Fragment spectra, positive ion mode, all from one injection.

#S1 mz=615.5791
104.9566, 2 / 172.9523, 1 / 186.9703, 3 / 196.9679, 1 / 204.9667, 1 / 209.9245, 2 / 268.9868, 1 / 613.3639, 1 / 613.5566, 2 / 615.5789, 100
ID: Reads as inorganic or metal-containing ion. Estimated probability 0.80. RT = 8.8 min

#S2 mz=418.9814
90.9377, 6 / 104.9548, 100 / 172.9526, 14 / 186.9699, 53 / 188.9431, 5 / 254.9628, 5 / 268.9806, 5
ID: Reads as inorganic or metal-containing ion. Estimated probability 0.80. RT = 9.5 min

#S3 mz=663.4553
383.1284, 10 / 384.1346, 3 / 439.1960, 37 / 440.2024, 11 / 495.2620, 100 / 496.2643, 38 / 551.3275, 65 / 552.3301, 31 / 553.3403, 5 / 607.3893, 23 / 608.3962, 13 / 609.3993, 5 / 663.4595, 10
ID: Precursor loses C4H8 to 607.3893. Tentative composition C42H64O4P+. This spectrum alone may not be enough to confirm it. RT = 8.4 min

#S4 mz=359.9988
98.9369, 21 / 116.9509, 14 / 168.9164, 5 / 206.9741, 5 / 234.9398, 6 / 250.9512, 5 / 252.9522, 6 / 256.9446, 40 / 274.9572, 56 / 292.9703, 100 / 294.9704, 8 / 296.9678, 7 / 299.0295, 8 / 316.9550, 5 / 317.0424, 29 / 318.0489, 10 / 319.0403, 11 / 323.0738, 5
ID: Reads as inorganic or metal-containing ion. Estimated probability 0.80. RT = 9.8 min

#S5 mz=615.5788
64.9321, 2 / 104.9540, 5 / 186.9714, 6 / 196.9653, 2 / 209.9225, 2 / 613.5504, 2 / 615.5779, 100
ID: Reads as inorganic or metal-containing ion. Estimated probability 0.80. RT = 8.7 min

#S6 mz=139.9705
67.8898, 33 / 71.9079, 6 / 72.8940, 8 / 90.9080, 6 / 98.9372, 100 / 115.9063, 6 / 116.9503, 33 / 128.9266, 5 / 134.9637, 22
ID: Reads as inorganic or metal-containing ion. Estimated probability 0.80. RT = 9.6 min

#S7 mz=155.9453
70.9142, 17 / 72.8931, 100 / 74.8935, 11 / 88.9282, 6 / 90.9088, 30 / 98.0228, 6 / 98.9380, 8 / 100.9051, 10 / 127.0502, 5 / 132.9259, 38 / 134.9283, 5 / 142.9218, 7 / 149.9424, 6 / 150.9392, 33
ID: Reads as inorganic or metal-containing ion. Estimated probability 0.80. RT = 9.5 min

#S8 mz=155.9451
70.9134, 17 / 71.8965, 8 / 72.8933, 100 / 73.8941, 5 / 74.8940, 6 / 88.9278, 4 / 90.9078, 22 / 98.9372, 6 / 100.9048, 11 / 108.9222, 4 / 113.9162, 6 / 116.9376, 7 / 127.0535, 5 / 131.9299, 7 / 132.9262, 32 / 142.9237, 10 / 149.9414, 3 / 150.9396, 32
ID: Reads as inorganic or metal-containing ion. Estimated probability 0.80. RT = 9.5 min

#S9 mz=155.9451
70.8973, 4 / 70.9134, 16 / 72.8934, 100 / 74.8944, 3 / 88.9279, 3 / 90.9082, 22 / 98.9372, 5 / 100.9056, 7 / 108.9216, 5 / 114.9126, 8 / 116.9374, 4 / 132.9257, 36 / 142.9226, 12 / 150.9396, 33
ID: Reads as inorganic or metal-containing ion. Estimated probability 0.80. RT = 9.6 min

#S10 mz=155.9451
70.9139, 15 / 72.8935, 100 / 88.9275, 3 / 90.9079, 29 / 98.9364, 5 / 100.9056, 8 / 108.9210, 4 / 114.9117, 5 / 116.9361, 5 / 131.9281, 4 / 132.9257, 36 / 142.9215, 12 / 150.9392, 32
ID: Reads as inorganic or metal-containing ion. Estimated probability 0.80. RT = 9.5 min

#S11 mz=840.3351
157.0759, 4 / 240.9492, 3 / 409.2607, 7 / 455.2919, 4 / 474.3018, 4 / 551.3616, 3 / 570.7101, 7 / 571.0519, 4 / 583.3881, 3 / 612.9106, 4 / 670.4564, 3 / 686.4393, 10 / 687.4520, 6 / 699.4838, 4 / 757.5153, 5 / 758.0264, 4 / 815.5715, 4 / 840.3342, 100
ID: Fragments with one fitting formula: 157.0759 C10H9N2+. Formula: undetermined. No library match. RT = 9.1 min

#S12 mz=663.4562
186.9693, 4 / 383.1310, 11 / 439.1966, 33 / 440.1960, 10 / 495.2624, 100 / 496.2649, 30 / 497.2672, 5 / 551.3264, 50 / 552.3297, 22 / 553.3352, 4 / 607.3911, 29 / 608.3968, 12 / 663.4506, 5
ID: Precursor loses C4H8 to 607.3911. Tentative composition C42H64O4P+. This spectrum alone may not be enough to confirm it. RT = 8.4 min

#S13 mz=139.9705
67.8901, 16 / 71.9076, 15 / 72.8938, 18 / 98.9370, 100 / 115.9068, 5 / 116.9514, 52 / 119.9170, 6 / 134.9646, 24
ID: Reads as inorganic or metal-containing ion. Estimated probability 0.80. RT = 9.6 min

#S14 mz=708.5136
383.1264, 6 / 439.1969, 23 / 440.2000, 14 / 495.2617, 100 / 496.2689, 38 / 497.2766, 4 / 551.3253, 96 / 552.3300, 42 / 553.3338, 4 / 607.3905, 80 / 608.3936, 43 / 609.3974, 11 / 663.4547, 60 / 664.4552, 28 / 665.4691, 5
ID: Precursor loses C2H7N to 663.4547. Ranked ion formulas (unconfirmed): C37H76NO7P2+, score 0.08. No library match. RT = 8.4 min

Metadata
Sample origin: Paenibacillus
MS platform: impact HD
Time: 96 h
Material: bacterial culture extract
Medium: BHI
Treatment: coffee extract
Title: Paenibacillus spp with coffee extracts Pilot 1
Keywords: Paenibacillus, Coffee
